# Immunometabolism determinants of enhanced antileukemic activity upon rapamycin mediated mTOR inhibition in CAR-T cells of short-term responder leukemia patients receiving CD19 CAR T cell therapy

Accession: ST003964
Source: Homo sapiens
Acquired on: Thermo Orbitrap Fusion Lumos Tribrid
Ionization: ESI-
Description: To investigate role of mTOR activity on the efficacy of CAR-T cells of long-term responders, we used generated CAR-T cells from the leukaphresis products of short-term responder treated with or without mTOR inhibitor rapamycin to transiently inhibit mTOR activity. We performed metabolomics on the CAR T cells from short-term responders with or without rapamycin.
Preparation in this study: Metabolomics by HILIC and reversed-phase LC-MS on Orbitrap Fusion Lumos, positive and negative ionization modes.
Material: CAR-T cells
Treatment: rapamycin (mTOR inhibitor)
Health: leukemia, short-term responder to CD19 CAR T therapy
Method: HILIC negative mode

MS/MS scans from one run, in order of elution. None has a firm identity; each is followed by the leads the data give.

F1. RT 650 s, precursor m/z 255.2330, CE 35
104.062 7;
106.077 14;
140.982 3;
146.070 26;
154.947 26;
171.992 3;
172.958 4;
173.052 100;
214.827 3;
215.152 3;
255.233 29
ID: The ion is C16H31O2-. A better scan would help confirm this. Much of the strong signal is not assigned to this ion.

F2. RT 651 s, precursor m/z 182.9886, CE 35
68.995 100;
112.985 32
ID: The ion is C3HF6O2-. A better scan would help confirm this.
Assigned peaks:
  m/z 68.995 CF3-
  m/z 112.985 C2F3O2- (loss of CHF3)

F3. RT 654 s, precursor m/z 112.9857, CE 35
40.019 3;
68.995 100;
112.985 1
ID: [M-H]- of C2HF3O2; best candidate, uncertain: Trifluoroacetic acid, O=C(O)C(F)(F)F. Class: Carboxylic acids and derivatives.
Possible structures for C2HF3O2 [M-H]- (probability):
  Trifluoroacetic acid, O=C(O)C(F)(F)F: 0.60
  2,2-difluoro-2-hydroxyacetyl fluoride, O=C(F)C(O)(F)F: 0.09
  3,3,4-trifluorodioxetane, FC1OOC1(F)F: 0.03
  none of these: 0.28
Assigned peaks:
  m/z 68.995 CF3- (loss of CO2)
  m/z 112.985 C2F3O2- precursor

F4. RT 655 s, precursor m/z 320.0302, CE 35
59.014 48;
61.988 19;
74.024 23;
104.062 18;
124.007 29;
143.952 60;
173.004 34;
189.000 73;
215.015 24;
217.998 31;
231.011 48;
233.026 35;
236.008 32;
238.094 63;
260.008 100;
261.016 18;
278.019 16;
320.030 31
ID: Losses from the precursor: C2H2O to 278.019, C2H4O2 to 260.008. By mass alone: 59.014 C2H3O2-. No formula scored well. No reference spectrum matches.

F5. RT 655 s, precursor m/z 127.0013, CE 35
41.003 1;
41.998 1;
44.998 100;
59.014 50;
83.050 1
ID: Likely salt cluster ion: C3H4O4Na-.

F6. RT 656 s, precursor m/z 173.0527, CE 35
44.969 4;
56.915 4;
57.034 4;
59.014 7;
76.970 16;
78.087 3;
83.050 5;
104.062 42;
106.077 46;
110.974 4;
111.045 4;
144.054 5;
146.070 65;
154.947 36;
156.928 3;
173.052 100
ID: By mass alone: 111.045 C6H7O2-, 59.014 C2H3O2-. No formula scored well. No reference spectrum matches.

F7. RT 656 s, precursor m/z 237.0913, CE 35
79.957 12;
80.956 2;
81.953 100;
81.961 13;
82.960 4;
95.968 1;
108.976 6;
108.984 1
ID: Reads as inorganic or metal-containing ion.

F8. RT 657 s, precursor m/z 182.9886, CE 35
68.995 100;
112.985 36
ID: The ion is C3HF6O2-. A better scan would help confirm this.
Assigned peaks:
  m/z 68.995 CF3-
  m/z 112.985 C2F3O2- (loss of CHF3)

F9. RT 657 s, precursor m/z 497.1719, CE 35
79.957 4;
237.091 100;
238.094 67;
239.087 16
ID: Tentative composition C16H34N4NaO8S2-. Another ion of the same compound would help confirm this.
Assigned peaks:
  m/z 238.094 C9H20NO2S2-

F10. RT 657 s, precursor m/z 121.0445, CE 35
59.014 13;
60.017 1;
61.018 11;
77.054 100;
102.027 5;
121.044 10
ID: Losses from the precursor: CO2 to 77.054. No formula scored well. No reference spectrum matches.

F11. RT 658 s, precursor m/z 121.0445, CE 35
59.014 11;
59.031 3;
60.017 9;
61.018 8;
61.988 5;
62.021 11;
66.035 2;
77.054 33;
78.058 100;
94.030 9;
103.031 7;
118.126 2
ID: Losses from the precursor: CO2 to 77.054. No formula scored well. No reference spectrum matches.

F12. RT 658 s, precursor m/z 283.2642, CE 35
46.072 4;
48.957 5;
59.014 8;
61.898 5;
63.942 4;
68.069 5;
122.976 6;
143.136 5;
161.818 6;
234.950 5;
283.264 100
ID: C18H35O2-; most likely C18H36O2 as [M-H]-. No structure assigned.

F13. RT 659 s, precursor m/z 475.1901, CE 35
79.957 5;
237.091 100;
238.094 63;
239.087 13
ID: Tentative composition C16H35N4O8S2-.
Assigned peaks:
  m/z 238.094 C9H20NO2S2-

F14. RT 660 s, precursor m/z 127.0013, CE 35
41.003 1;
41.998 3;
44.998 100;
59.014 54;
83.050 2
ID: Likely salt cluster ion: C3H4O4Na-.

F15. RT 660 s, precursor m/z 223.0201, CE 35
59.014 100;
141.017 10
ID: Likely salt cluster ion: C6H9O6Na2-.
